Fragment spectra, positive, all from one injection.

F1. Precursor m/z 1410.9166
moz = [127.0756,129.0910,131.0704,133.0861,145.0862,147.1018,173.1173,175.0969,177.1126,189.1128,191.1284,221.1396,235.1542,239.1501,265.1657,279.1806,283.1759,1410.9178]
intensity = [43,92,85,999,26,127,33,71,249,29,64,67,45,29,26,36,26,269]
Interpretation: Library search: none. No confident formula. Fragments with one fitting formula: 147.1018 C7H15O3+, 131.0704 C6H11O3+, 129.0910 C7H13O2+. tR 454 s.

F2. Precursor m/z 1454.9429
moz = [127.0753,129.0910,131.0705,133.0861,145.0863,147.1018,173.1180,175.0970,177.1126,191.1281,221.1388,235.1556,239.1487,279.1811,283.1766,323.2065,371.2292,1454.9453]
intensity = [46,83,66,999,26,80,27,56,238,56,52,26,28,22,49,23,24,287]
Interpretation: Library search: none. No confident formula. Fragments with one fitting formula: 147.1018 C7H15O3+, 131.0705 C6H11O3+, 129.0910 C7H13O2+. tR 455 s.

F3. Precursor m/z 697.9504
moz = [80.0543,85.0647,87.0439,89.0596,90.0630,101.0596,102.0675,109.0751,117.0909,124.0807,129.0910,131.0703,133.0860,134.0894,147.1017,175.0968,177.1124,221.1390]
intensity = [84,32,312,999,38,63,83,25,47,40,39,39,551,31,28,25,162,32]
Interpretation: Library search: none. No confident formula. Fragments with one fitting formula: 101.0596 C5H9O2+, 89.0596 C4H9O2+, 87.0439 C4H7O2+. tR 456 s.

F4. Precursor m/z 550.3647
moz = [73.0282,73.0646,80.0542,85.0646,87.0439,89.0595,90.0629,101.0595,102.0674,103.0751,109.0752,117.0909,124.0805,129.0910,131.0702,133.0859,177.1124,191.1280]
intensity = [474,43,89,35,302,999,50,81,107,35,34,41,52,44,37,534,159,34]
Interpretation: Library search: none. No confident formula. Fragments with one fitting formula: 101.0595 C5H9O2+, 89.0595 C4H9O2+, 87.0439 C4H7O2+, 73.0282 C3H5O2+. tR 457 s.

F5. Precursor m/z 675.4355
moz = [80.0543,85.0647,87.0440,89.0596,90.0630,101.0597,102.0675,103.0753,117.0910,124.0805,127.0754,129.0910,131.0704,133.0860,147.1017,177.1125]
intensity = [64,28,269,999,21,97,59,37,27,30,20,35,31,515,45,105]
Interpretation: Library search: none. No confident formula. Fragments with one fitting formula: 101.0597 C5H9O2+, 89.0596 C4H9O2+, 87.0440 C4H7O2+. tR 458 s.

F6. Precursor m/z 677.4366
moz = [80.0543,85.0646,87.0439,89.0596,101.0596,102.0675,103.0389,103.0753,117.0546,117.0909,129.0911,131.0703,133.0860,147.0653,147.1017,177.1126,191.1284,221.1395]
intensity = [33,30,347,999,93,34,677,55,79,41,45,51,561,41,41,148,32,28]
label = ["","","C4H7O2+","C4H9O2+","C5H9O2+","","C4H7O3+","C5H11O2+","C5H9O3+","C6H13O2+","C7H13O2+","C6H11O3+","","C6H11O4+","C7H15O3+","C8H17O4+","",""]
Interpretation: Ion formula probably C31H65O15+. (p = 0.69). tR 458 s.

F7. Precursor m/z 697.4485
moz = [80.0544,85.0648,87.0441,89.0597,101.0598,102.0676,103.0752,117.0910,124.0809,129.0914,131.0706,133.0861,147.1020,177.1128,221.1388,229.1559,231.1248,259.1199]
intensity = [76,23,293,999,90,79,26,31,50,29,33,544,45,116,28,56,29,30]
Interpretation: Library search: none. No confident formula. Fragments with one fitting formula: 101.0598 C5H9O2+, 89.0597 C4H9O2+, 87.0441 C4H7O2+. tR 459 s.

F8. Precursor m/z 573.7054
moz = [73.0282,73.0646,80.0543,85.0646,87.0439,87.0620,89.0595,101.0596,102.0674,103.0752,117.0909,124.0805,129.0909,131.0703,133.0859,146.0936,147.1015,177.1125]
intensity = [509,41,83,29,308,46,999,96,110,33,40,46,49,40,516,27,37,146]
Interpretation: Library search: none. No confident formula. Fragments with one fitting formula: 101.0596 C5H9O2+, 89.0595 C4H9O2+, 87.0439 C4H7O2+, 73.0282 C3H5O2+. tR 460 s.

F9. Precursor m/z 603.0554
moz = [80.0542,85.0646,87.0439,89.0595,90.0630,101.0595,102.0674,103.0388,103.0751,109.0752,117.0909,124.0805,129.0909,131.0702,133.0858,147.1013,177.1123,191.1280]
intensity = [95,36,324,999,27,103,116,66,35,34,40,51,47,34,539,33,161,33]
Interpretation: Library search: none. No confident formula. Fragments with one fitting formula: 103.0388 C4H7O3+, 101.0595 C5H9O2+, 89.0595 C4H9O2+, 87.0439 C4H7O2+. tR 463 s.

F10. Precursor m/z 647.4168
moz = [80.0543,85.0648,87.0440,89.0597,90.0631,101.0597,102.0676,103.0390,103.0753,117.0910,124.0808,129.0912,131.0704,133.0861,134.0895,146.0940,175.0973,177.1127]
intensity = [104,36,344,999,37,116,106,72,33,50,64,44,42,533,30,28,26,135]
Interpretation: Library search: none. Ranked ion formulas (unconfirmed): C37H59O9+ (score 0.68, explains 80%). Top candidate: [M+H]+ of C37H58O9. Assuming C37H59O9+: fragments: 131.0704 C6H11O3+, 129.0912 C7H13O2+, 117.0910 C6H13O2+, 103.0390 C4H7O3+, 101.0597 C5H9O2+, 87.0440 C4H7O2+. tR 464 s.

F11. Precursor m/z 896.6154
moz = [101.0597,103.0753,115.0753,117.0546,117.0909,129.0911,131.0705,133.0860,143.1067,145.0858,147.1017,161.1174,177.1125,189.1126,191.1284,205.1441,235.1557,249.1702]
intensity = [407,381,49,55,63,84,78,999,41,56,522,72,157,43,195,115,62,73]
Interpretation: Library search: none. No confident formula. Fragments with one fitting formula: 161.1174 C8H17O3+, 147.1017 C7H15O3+, 145.0858 C7H13O3+, 131.0705 C6H11O3+, 129.0911 C7H13O2+, 117.0909 C6H13O2+, 117.0546 C5H9O3+, 103.0753 C5H11O2+, 101.0597 C5H9O2+. tR 464 s.

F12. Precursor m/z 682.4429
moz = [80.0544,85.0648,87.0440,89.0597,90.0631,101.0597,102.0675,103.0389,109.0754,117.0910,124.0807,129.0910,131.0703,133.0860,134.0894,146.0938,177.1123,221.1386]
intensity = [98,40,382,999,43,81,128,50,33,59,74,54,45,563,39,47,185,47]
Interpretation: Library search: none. Ranked ion formulas (unconfirmed): C35H66NNaO8P+ (score 0.24, explains 82%). Fragments with one fitting formula: 129.0910 C7H13O2+, 117.0910 C6H13O2+, 103.0389 C4H7O3+, 101.0597 C5H9O2+, 89.0597 C4H9O2+, 87.0440 C4H7O2+. tR 465 s.

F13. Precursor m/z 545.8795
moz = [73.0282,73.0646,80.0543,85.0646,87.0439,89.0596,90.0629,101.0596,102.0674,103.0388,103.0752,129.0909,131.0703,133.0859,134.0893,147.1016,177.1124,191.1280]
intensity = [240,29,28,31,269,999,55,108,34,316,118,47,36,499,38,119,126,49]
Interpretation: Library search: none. No confident formula. Fragments with one fitting formula: 147.1016 C7H15O3+, 103.0752 C5H11O2+, 103.0388 C4H7O3+, 101.0596 C5H9O2+, 89.0596 C4H9O2+, 87.0439 C4H7O2+, 73.0282 C3H5O2+. tR 465 s.

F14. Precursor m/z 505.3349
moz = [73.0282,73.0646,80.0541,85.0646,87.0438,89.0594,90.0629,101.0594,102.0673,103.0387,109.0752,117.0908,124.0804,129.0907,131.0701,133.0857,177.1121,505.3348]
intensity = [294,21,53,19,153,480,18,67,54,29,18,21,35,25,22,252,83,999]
label = ["C3H5O2+","C4H9O+","","","C4H7O2+","C4H9O2+ from *COC(C)CO","","C5H9O2+","","C4H7O3+","","C6H13O2+","","C7H13O2+","C6H11O3+","","C8H17O4+","C24H50NaO9+ (precursor)"]
Interpretation: [M+Na]+ of C24H50O9, probably PPG (8), CC(O)COC(C)COC(C)COC(C)COC(C)COC(C)COC(C)COC(C)CO. This ion alone may not settle the call. (p = 0.71). tR 465 s.

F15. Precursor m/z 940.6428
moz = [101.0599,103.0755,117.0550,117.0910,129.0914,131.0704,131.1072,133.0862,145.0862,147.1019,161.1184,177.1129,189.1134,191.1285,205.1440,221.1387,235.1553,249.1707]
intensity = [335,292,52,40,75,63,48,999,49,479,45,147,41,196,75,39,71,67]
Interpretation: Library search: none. No confident formula. Fragments with one fitting formula: 147.1019 C7H15O3+, 131.0704 C6H11O3+, 129.0914 C7H13O2+, 117.0550 C5H9O3+, 103.0755 C5H11O2+, 101.0599 C5H9O2+. tR 466 s.

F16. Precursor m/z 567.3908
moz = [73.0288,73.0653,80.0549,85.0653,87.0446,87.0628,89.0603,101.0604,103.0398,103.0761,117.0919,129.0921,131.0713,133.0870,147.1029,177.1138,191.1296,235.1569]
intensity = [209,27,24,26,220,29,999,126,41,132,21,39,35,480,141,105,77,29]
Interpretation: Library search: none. No confident formula. Fragments with one fitting formula: 89.0603 C4H9O2+, 87.0446 C4H7O2+, 73.0288 C3H5O2+. tR 466 s.

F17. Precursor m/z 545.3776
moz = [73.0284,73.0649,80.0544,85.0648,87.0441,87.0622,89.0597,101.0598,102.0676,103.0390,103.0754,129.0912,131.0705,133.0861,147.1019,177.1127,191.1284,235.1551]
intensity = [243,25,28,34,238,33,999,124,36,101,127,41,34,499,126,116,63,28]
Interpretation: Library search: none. No confident formula. Fragments with one fitting formula: 147.1019 C7H15O3+, 103.0754 C5H11O2+, 103.0390 C4H7O3+, 101.0598 C5H9O2+, 89.0597 C4H9O2+, 87.0441 C4H7O2+, 73.0284 C3H5O2+. tR 466 s.

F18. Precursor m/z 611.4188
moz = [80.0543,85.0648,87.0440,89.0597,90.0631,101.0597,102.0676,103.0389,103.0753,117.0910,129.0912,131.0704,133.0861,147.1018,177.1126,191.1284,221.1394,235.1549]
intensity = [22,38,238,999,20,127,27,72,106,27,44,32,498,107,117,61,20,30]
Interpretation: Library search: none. Ranked ion formulas (unconfirmed): C34H59O9+ (score 0.09, explains 88%). Fragments with one fitting formula: 147.1018 C7H15O3+, 103.0753 C5H11O2+, 103.0389 C4H7O3+, 101.0597 C5H9O2+, 89.0597 C4H9O2+, 87.0440 C4H7O2+. tR 466 s.

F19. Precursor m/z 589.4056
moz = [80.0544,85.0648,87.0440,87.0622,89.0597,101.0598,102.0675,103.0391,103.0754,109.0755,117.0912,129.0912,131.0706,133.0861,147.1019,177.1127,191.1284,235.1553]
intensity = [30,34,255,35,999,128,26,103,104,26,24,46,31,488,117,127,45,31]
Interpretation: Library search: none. Ranked ion formulas (unconfirmed): C30H57N2O9+ (score 0.11, explains 86%). Fragments with one fitting formula: 147.1019 C7H15O3+, 103.0754 C5H11O2+, 103.0391 C4H7O3+, 101.0598 C5H9O2+, 89.0597 C4H9O2+, 87.0440 C4H7O2+. tR 467 s.

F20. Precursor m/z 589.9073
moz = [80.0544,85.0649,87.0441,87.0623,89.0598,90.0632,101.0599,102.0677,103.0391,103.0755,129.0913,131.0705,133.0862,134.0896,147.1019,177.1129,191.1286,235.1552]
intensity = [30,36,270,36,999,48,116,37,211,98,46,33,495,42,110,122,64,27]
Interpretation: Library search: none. No confident formula. Fragments with one fitting formula: 147.1019 C7H15O3+, 103.0755 C5H11O2+, 103.0391 C4H7O3+, 101.0599 C5H9O2+, 89.0598 C4H9O2+, 87.0441 C4H7O2+. tR 467 s.

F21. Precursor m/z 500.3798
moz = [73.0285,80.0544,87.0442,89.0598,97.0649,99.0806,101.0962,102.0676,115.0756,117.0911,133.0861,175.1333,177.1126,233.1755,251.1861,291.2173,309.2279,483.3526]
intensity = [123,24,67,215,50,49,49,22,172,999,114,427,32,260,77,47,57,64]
label = ["C3H5O2+","","C4H7O2+","C4H9O2+ from *COC(C)CO","C6H9O+","C6H11O+","C6H13O+","","C6H11O2+","C6H13O2+","","C9H19O3+","","C12H25O4+","C12H27O5+","","C15H33O6+","C24H51O9+"]
Interpretation: [M+NH4]+ of C24H50O9, probably PPG (8), CC(O)COC(C)COC(C)COC(C)COC(C)COC(C)COC(C)COC(C)CO. Class: Organooxygen compounds. (p = 0.75). tR 467 s.
Chance of each structure for C24H50O9 [M+NH4]+: 0.75 PPG (8), CC(O)COC(C)COC(C)COC(C)COC(C)COC(C)COC(C)COC(C)CO; 0.05 OCCCOCCCOCCCOCCCOCCCOCCCOCCCOCCCO; 0.04 CC(O)COC(C)COC(C)COC(C)COCC(C)OCC(C)OCC(C)OCC(C)O; 0.16 none of these

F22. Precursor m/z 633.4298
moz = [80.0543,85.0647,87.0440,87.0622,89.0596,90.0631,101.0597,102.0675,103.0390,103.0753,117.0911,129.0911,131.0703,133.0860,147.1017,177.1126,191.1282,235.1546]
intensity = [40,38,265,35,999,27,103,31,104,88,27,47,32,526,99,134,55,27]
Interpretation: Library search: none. No confident formula. Fragments with one fitting formula: 147.1017 C7H15O3+, 103.0753 C5H11O2+, 103.0390 C4H7O3+, 101.0597 C5H9O2+, 89.0596 C4H9O2+, 87.0440 C4H7O2+. tR 467 s.

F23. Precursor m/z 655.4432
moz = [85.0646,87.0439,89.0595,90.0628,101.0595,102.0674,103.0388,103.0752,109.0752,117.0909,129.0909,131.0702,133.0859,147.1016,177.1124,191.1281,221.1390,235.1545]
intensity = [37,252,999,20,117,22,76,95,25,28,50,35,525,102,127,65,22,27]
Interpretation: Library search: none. Ranked ion formulas (unconfirmed): C36H63O10+ (score 0.77, explains 93%). Top candidate: [M+H]+ of C36H62O10. Assuming C36H63O10+: assigned ions: 191.1281 C9H19O4+, 147.1016 C7H15O3+, 129.0909 C7H13O2+, 103.0752 C5H11O2+, 103.0388 C4H7O3+, 101.0595 C5H9O2+, 87.0439 C4H7O2+. tR 468 s.

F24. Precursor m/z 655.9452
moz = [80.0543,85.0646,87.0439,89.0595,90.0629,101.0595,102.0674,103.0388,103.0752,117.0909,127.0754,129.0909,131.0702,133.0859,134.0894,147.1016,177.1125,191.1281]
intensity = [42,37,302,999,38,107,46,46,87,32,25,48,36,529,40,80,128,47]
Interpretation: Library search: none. No confident formula. Fragments with one fitting formula: 147.1016 C7H15O3+, 103.0752 C5H11O2+, 101.0595 C5H9O2+, 89.0595 C4H9O2+, 87.0439 C4H7O2+. tR 468 s.

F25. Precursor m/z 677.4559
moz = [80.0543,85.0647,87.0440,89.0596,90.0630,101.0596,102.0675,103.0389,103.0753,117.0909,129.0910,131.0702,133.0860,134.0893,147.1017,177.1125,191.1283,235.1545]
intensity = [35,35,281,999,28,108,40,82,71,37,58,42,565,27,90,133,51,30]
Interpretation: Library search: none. No confident formula. Fragments with one fitting formula: 147.1017 C7H15O3+, 129.0910 C7H13O2+, 103.0753 C5H11O2+, 103.0389 C4H7O3+, 101.0596 C5H9O2+, 89.0596 C4H9O2+, 87.0440 C4H7O2+. tR 469 s.

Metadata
Organism: Escherichia coli
Instrument: Orbitrap ID-X
Medium: M20
Extract: XAD resin
Method: Orbitrap ID-X LC-MS/MS
Study: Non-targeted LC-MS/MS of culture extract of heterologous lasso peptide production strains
